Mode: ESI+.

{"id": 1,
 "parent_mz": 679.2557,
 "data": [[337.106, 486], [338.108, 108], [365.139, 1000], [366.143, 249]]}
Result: Formula candidates: C38H40NaO10+, score 0.16; C26H44N2NaO17+, score 0.09. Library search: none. Observed at 10.9 min.

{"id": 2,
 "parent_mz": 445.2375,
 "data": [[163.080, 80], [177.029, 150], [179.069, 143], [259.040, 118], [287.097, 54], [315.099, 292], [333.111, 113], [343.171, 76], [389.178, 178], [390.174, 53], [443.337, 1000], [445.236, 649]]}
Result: Tentative composition C20H39NaO7P+. Observed at 10.7 min.

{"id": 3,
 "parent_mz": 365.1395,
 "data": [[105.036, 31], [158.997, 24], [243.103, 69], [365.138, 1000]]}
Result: Tentative composition C22H21O5+. Observed at 10.4 min.
Peaks: 243.103 C15H15O3+; 365.138 precursor

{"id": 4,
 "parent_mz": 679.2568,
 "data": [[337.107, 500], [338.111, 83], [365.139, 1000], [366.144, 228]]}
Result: Formula candidates: C40H39O10+, score 0.15. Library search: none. Observed at 10.1 min.

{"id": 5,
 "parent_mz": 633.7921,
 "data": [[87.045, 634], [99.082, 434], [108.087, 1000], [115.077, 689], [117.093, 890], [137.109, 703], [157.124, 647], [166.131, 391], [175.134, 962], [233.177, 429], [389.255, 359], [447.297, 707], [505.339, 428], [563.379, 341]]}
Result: Small ions: 137.109 C8H13N2+, 115.077 C6H11O2+, 87.045 C4H7O2+. No formula scored well. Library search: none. Observed at 11.0 min.

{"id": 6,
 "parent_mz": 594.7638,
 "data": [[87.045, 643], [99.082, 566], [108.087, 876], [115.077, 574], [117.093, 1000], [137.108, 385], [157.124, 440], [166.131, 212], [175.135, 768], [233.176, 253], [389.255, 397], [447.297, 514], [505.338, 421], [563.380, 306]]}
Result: Small ions: 157.124 C9H17O2+, 137.108 C8H13N2+, 117.093 C6H13O2+, 115.077 C6H11O2+, 99.082 C6H11O+, 87.045 C4H7O2+. No formula scored well. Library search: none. Observed at 10.5 min.

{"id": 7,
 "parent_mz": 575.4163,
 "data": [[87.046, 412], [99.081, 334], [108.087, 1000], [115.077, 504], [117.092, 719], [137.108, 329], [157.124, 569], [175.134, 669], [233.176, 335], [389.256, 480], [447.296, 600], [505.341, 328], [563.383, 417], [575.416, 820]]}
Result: Small ions: 157.124 C9H17O2+, 137.108 C8H13N2+, 115.077 C6H11O2+. No formula scored well. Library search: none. Observed at 10.3 min.

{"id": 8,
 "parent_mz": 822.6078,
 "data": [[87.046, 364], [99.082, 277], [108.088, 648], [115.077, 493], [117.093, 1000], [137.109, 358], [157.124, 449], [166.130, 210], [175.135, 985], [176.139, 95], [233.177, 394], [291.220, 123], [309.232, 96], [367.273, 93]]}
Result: Small ions: 137.109 C8H13N2+, 117.093 C6H13O2+, 115.077 C6H11O2+, 99.082 C6H11O+. No formula scored well. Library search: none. Observed at 10.1 min.

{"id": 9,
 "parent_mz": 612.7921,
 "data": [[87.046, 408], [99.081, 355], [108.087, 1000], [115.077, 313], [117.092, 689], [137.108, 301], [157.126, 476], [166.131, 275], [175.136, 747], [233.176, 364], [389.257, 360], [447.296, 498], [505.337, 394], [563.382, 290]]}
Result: Small ions: 137.108 C8H13N2+, 115.077 C6H11O2+. No formula scored well. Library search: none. Observed at 10.8 min.

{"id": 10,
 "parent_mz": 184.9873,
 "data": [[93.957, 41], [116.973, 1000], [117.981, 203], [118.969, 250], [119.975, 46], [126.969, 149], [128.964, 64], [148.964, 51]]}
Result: Reads as inorganic or metal-containing ion. Observed at 10.7 min.

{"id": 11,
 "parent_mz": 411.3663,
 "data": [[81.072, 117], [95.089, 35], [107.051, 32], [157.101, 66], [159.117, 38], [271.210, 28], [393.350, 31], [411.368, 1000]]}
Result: Ion formula C29H47O+; adduct and structure open. A better scan would help confirm this. Observed at 10.2 min.

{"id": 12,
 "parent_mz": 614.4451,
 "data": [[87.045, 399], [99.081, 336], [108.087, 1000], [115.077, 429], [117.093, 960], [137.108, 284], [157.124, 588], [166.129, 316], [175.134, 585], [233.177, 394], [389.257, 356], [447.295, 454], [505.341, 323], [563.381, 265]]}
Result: Small ions: 157.124 C9H17O2+, 137.108 C8H13N2+, 117.093 C6H13O2+, 115.077 C6H11O2+, 87.045 C4H7O2+. No formula scored well. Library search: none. Observed at 10.7 min.

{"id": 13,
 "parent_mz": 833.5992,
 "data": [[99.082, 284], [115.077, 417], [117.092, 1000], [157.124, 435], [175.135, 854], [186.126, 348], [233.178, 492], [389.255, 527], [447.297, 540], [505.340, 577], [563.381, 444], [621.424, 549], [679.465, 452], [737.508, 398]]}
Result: Small ions: 157.124 C9H17O2+, 117.092 C6H13O2+, 99.082 C6H11O+. No formula scored well. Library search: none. Observed at 10.0 min.

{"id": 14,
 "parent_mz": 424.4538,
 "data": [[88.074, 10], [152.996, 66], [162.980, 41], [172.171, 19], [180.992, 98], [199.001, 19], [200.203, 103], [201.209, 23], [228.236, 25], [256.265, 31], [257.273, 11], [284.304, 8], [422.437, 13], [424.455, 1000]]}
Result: Ion formula C28H58NO+; adduct and structure open. A better scan would help confirm this. Observed at 10.9 min.

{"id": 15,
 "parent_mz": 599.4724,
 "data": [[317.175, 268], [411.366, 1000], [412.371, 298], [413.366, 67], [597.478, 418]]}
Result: Ion C38H63O5+, likely [M+H]+ of C38H62O5; structure open. Observed at 10.2 min.
Peaks: 317.175 C19H25O4+; 411.366 C29H47O+; 413.366 C25H49O4+
Structure candidates for C38H62O5 [M+H]+, most likely first: 0.15 CCC(CCC(C)C1CCC2C3C(=O)C=C4CC(OC(=O)CCCCCCCC(=O)O)CCC4(C)C3CCC12C)C(C)C (in silico); 0.85 something else

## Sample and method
Sample origin: Homo sapiens
MS platform: maXis
Study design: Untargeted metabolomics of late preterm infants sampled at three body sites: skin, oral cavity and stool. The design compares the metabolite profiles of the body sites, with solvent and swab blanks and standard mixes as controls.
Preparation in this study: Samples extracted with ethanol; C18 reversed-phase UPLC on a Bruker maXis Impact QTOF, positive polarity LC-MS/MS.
Material: oral cavity swab
Clinical group: healthy late preterm infant
Method: C18 RP-UPLC maXis Impact positive mode
Tags: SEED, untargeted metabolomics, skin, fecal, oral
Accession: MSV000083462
